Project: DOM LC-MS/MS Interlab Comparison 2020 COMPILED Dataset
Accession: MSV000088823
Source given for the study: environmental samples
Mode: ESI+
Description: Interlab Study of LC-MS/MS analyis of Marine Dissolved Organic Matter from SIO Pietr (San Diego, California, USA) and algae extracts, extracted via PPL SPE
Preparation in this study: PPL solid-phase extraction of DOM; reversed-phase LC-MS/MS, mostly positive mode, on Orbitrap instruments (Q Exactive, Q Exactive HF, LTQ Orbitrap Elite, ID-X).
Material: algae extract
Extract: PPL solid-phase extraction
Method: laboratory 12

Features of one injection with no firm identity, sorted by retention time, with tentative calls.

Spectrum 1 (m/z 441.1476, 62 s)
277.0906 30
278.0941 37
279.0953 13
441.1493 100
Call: Ion formula probably C20H23F2N2O7+. Estimated probability 0.54.
Chance of each structure for C20H22F2N2O7 [M+H]+: 0.27 CCOC(=O)C(C)OC(=O)C1=C(C)NC(C)=C([N+](=O)[O-])C1c1ccccc1OC(F)F | 0.73 other
Assigned peaks: 277.0906: C12H15F2O5+ (C8H8N2O2 lost) | 441.1493: precursor

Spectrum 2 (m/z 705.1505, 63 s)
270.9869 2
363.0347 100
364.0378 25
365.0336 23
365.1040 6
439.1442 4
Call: Ranked ion formulas (unconfirmed): C20H37N2O23S+ (score 0.50, explains 100%); C22H34N4O20P+ (score 0.50, explains 100%). If C20H37N2O23S+: fragment formulas: 365.1040 C13H21N2O8S+, 365.0336 C7H13N2O15+. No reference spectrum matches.

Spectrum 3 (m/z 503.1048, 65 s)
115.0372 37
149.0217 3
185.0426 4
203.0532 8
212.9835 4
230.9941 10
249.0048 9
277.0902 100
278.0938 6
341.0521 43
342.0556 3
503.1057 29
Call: Ion C15H28NaO15S+, likely [M+Na]+ of C15H28O15S; structure open.

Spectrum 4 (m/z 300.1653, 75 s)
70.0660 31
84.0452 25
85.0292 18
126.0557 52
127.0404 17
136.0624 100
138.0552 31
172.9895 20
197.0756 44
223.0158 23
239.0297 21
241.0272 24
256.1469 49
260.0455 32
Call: Small ions: 136.0624 C5H6N5+, 127.0404 C6H7O3+, 126.0557 C6H8NO2+, 85.0292 C4H5O2+, 84.0452 C4H6NO+, 70.0660 C4H8N+. No formula scored well. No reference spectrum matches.

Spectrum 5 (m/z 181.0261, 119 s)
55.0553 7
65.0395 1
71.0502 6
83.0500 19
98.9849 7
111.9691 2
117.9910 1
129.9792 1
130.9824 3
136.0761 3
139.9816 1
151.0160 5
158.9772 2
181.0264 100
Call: Ion formula probably C5H10O5P+. Estimated probability 0.63.
Assigned peaks: 55.0553: C4H7+ (CH3O5P lost) | 65.0395: C5H5+ (H5O5P lost) | 71.0502: C4H7O+ (CH3O4P lost) | 83.0500: C5H7O+ (H3PO4 lost) | 98.9849: H4O4P+ (C5H6O lost) | 151.0160: C4H8O4P+ (CH2O lost) | 181.0264: precursor

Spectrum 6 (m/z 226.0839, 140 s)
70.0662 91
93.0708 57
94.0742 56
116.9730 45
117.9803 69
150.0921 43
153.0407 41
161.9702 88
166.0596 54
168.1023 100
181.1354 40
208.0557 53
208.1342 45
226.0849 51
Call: Ion formula probably C12H13NNaO2+. Another ion of the same compound would help confirm this.

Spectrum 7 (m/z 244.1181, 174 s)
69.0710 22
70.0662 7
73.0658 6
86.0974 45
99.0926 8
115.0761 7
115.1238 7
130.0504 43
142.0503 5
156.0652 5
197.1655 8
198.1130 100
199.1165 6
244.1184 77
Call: Ion C11H18NO5+, likely [M+H]+ of C11H17NO5; structure open. Class: Carboxylic acids and derivatives. Estimated probability 0.70.
Assigned peaks: 69.0710: C5H9+ (C6H9NO5 lost) | 70.0662: C4H8N+ (C7H10O5 lost) | 73.0658: C4H9O+ (C7H9NO4 lost) | 86.0974: C5H12N+ (C6H6O5 lost) | 115.0761: C6H11O2+ (C5H7NO3 lost) | 130.0504: C5H8NO3+ (C6H10O2 lost) | 142.0503: C6H8NO3+ (C5H10O2 lost) | 198.1130: C10H16NO3+ (CH2O2 lost) | 244.1184: precursor

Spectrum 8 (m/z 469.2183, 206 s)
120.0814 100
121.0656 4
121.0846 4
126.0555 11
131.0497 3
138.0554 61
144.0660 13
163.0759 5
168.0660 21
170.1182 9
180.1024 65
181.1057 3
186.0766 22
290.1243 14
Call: Small ions: 144.0660 C6H10NO3+, 126.0555 C6H8NO2+, 120.0814 C8H10N+. No formula scored well. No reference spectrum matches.

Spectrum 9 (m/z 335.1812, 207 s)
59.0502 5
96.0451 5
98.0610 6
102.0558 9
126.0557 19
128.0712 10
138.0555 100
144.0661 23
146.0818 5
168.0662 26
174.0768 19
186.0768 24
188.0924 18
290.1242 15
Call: Ion formula probably C14H27N2O7+. Class: Organooxygen compounds. Estimated probability 0.77.
Assigned peaks: 59.0502: C3H7O+ | 96.0451: C5H6NO+ | 98.0610: C5H8NO+ | 102.0558: C4H8NO2+ | 126.0557: C6H8NO2+ | 128.0712: C6H10NO2+ | 138.0555: C7H8NO2+ (C7H19NO5 lost) | 144.0661: C6H10NO3+ (C8H17NO4 lost) | 146.0818: C6H12NO3+ (C8H15NO4 lost) | 168.0662: C8H10NO3+ (C6H17NO4 lost) | 174.0768: C7H12NO4+ (C7H15NO3 lost) | 186.0768: C8H12NO4+ (C6H15NO3 lost) | 188.0924: C8H14NO4+ (C6H13NO3 lost)

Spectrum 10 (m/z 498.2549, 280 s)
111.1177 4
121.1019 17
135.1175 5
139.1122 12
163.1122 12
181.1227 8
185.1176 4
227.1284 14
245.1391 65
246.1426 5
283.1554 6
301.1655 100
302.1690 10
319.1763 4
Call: Ion C21H40NO12+, likely [M+NH4]+ of C21H36O12; structure open. Estimated probability 0.97.
Assigned peaks: 139.1122: C9H15O+ | 163.1122: C11H15O+ | 181.1227: C11H17O2+ | 185.1176: C10H17O3+ | 227.1284: C12H19O4+ | 245.1391: C12H21O5+

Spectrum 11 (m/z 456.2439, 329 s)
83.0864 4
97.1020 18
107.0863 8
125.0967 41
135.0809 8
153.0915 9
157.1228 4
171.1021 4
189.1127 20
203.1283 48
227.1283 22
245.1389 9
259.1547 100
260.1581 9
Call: Ion C19H38NO11+, likely [M+NH4]+ of C19H34O11; structure open. Class: Glycerolipids. Estimated probability 0.99.
Assigned peaks: 83.0864: C6H11+ | 97.1020: C7H13+ | 107.0863: C8H11+ | 135.0809: C9H11O+ | 153.0915: C9H13O2+ | 157.1228: C9H17O2+ | 171.1021: C9H15O3+ | 189.1127: C9H17O4+ | 203.1283: C10H19O4+

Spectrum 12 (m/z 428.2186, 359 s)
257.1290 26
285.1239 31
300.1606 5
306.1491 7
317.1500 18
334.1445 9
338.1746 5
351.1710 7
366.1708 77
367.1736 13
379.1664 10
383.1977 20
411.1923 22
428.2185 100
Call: Ion formula C23H30N3O5+; adduct and structure open.

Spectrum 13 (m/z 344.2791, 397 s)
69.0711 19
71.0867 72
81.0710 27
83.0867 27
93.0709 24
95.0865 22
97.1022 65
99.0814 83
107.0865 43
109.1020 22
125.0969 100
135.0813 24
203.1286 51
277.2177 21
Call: Ion C19H38NO4+, likely [M+NH4]+ of C19H34O4; structure open. Class: Fatty Acyls. Estimated probability 0.87.
Assigned peaks: 69.0711: C5H9+ | 71.0867: C5H11+ | 81.0710: C6H9+ | 83.0867: C6H11+ | 93.0709: C7H9+ | 95.0865: C7H11+ | 97.1022: C7H13+ | 99.0814: C6H11O+ | 107.0865: C8H11+ | 109.1020: C8H13+ | 135.0813: C9H11O+ | 203.1286: C10H19O4+ (C9H19N lost) | 277.2177: C18H29O2+ (CH9NO2 lost)

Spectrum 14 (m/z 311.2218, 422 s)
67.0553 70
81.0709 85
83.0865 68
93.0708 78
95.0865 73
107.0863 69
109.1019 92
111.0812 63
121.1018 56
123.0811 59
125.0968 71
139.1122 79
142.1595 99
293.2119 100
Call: Ion formula C18H31O4+; adduct and structure open. Estimated probability 1.00.
Assigned peaks: 67.0553: C5H7+ | 81.0709: C6H9+ | 83.0865: C6H11+ | 93.0708: C7H9+ | 95.0865: C7H11+ | 107.0863: C8H11+ | 109.1019: C8H13+ | 111.0812: C7H11O+ | 139.1122: C9H15O+ (C9H16O3 lost)

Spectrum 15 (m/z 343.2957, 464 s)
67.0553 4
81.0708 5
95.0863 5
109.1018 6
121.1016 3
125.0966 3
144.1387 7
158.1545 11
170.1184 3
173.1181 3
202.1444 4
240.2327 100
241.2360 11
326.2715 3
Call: Ion formula C19H39N2O3+; adduct and structure open.

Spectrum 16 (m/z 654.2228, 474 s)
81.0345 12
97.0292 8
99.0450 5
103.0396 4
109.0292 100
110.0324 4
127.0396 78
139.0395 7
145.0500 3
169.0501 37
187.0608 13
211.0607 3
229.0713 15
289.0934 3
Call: Ion C26H40NO18+, likely [M+NH4]+ of C26H36O18; structure open. Class: Organooxygen compounds. Estimated probability 0.99.
Chance of each structure for C26H36O18 [M+NH4]+: 0.06 CC(=O)OCC1OC(OC2(COC(C)=O)OC(CO)C(OC(C)=O)C2OC(C)=O)C(OC(C)=O)C(OC(C)=O)C1OC(C)=O | 0.05 CC(=O)OCC1OC(OC2C(OC(C)=O)OC(COC(C)=O)C(OC(C)=O)C2OC(C)=O)C(O)C(OC(C)=O)C1OC(C)=O | 0.04 CC(=O)OCC1OC(OC2C(COC(C)=O)OC(OC(C)=O)C(OC(C)=O)C2OC(C)=O)C(OC(C)=O)C(OC(C)=O)C1O | 0.03 CC(=O)OCC1OC(OC(C)=O)C(O)C(OC(C)=O)C1OC1OC(COC(C)=O)C(OC(C)=O)C(OC(C)=O)C1OC(C)=O | 0.82 other
Assigned peaks: 81.0345: C5H5O+ | 97.0292: C5H5O2+ | 99.0450: C5H7O2+ | 103.0396: C4H7O3+ | 109.0292: C6H5O2+ | 127.0396: C6H7O3+ | 139.0395: C7H7O3+ | 169.0501: C8H9O4+ | 187.0608: C8H11O5+

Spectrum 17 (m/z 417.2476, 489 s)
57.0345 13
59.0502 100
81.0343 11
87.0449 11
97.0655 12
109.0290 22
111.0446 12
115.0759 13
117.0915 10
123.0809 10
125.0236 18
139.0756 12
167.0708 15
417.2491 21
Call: Ion formula probably C21H37O8+. Estimated probability 0.61.
Assigned peaks: 57.0345: C3H5O+ | 59.0502: C3H7O+ | 81.0343: C5H5O+ | 87.0449: C4H7O2+ | 97.0655: C6H9O+ | 109.0290: C6H5O2+ | 111.0446: C6H7O2+ | 115.0759: C6H11O2+ | 117.0915: C6H13O2+ | 125.0236: C6H5O3+ | 139.0756: C8H11O2+ | 167.0708: C9H11O3+ | 417.2491: precursor

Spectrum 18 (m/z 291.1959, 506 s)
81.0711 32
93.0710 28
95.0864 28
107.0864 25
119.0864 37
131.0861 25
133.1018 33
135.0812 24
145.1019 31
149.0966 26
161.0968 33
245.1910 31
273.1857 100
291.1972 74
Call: Ion formula C18H27O3+; adduct and structure open. Estimated probability 1.00.
Assigned peaks: 81.0711: C6H9+ | 93.0710: C7H9+ (C11H18O3 lost) | 95.0864: C7H11+ (C11H16O3 lost) | 107.0864: C8H11+ (C10H16O3 lost) | 119.0864: C9H11+ (C9H16O3 lost) | 131.0861: C10H11+ (C8H16O3 lost) | 135.0812: C9H11O+ (C9H16O2 lost) | 145.1019: C11H13+ (C7H14O3 lost) | 149.0966: C10H13O+ (C8H14O2 lost) | 161.0968: C11H13O+ (C7H14O2 lost) | 245.1910: C17H25O+ (CH2O2 lost) | 291.1972: precursor

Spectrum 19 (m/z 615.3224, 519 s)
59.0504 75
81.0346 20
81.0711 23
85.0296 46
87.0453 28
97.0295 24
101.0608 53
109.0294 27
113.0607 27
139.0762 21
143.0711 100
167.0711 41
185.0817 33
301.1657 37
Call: Small ions: 143.0711 C7H11O3+, 113.0607 C6H9O2+, 109.0294 C6H5O2+, 101.0608 C5H9O2+, 97.0295 C5H5O2+, 87.0453 C4H7O2+, 85.0296 C4H5O2+, 81.0346 C5H5O+. No formula scored well. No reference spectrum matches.

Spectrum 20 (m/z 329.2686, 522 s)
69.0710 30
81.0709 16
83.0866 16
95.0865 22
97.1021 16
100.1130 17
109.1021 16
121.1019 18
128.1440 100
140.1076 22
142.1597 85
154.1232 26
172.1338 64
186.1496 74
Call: Ion formula probably C19H37O4+. Much of the strong signal is not assigned to this ion.

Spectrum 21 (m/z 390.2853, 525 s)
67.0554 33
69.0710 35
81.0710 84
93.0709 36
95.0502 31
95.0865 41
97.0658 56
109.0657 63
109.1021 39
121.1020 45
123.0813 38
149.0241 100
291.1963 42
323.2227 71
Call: Ion C20H40NO6+, likely [M+NH4]+ of C20H36O6; structure open. Estimated probability 0.88.
Assigned peaks: 67.0554: C5H7+ | 69.0710: C5H9+ | 81.0710: C6H9+ | 93.0709: C7H9+ | 95.0502: C6H7O+ | 95.0865: C7H11+ | 97.0658: C6H9O+ | 109.0657: C7H9O+ | 109.1021: C8H13+ | 149.0241: C8H5O3+ | 323.2227: C19H31O4+ (CH9NO2 lost)

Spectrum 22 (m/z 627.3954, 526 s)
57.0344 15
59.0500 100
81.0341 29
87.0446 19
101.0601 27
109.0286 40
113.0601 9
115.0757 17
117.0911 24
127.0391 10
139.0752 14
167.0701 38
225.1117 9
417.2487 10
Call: Small ions: 113.0601 C6H9O2+, 101.0601 C5H9O2+, 87.0446 C4H7O2+, 81.0341 C5H5O+, 59.0500 C3H7O+, 57.0344 C3H5O+. No formula scored well. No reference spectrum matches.

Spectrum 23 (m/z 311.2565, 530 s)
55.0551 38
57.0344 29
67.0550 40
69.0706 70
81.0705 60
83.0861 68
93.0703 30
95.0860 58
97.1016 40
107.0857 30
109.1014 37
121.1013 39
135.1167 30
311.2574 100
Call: Small ions: 109.1014 C8H13+, 107.0857 C8H11+, 97.1016 C7H13+, 95.0860 C7H11+, 93.0703 C7H9+, 83.0861 C6H11+, 81.0705 C6H9+, 69.0706 C5H9+, 67.0550 C5H7+, 57.0344 C3H5O+, 55.0551 C4H7+. No formula scored well. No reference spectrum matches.

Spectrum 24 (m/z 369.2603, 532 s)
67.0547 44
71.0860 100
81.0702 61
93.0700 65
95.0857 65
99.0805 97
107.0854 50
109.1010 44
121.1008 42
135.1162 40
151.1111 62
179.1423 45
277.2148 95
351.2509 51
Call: Ion formula probably C16H37N2O7+. Another ion of the same compound would help confirm this. Estimated probability 0.67.
Assigned peaks: 67.0547: C5H7+ | 71.0860: C5H11+ | 81.0702: C6H9+ | 93.0700: C7H9+ | 95.0857: C7H11+ | 99.0805: C6H11O+ | 107.0854: C8H11+ | 109.1010: C8H13+ | 277.2148: C13H29N2O4+ (C3H8O3 lost) | 351.2509: C16H35N2O6+ (H2O lost)

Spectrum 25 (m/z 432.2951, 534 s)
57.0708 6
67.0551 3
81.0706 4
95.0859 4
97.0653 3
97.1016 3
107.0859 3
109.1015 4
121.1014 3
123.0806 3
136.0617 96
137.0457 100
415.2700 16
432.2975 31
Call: Ion C23H38N5O3+, likely [M+H]+ of C23H37N5O3; structure open.

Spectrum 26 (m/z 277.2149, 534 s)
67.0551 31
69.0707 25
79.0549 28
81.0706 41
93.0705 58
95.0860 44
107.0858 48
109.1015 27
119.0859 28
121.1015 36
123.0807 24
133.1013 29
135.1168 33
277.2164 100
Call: Small ions: 119.0859 C9H11+, 109.1015 C8H13+, 107.0858 C8H11+, 95.0860 C7H11+, 93.0705 C7H9+, 81.0706 C6H9+, 79.0549 C6H7+, 69.0707 C5H9+, 67.0551 C5H7+. No formula scored well. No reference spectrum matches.

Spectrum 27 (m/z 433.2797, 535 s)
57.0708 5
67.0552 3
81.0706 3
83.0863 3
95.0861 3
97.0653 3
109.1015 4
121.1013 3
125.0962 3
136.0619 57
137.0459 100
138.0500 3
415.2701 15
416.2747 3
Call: Ion formula probably C22H41O8+. Another ion of the same compound would help confirm this. Estimated probability 0.74.
Assigned peaks: 57.0708: C4H9+ | 109.1015: C8H13+ | 137.0459: C4H9O5+

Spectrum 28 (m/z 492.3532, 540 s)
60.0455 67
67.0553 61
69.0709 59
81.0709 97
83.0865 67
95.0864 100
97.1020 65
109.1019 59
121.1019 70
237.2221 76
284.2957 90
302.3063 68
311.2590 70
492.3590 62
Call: Ion C25H50NO8+, likely [M+H]+ of C25H49NO8; structure open. This scan alone may not settle the call. Estimated probability 0.74.
Assigned peaks: 60.0455: C2H6NO+ | 67.0553: C5H7+ | 69.0709: C5H9+ | 81.0709: C6H9+ | 83.0865: C6H11+ | 95.0864: C7H11+ | 97.1020: C7H13+ | 109.1019: C8H13+ | 237.2221: C16H29O+ | 284.2957: C18H38NO+ | 302.3063: C18H40NO2+ (C7H10O6 lost) | 311.2590: C19H35O3+ (C6H15NO5 lost) | 492.3590: precursor

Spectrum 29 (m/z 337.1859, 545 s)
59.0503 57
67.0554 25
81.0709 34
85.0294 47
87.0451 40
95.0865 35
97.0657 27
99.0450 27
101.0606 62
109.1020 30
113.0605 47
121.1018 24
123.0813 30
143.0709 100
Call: Ion C15H29O8+, likely [M+H]+ of C15H28O8; structure open. Estimated probability 0.88.
Assigned peaks: 59.0503: C3H7O+ | 67.0554: C5H7+ | 81.0709: C6H9+ | 85.0294: C4H5O2+ | 87.0451: C4H7O2+ | 95.0865: C7H11+ | 97.0657: C6H9O+ | 99.0450: C5H7O2+ | 101.0606: C5H9O2+ | 109.1020: C8H13+ | 113.0605: C6H9O2+ | 143.0709: C7H11O3+ (C8H18O5 lost)
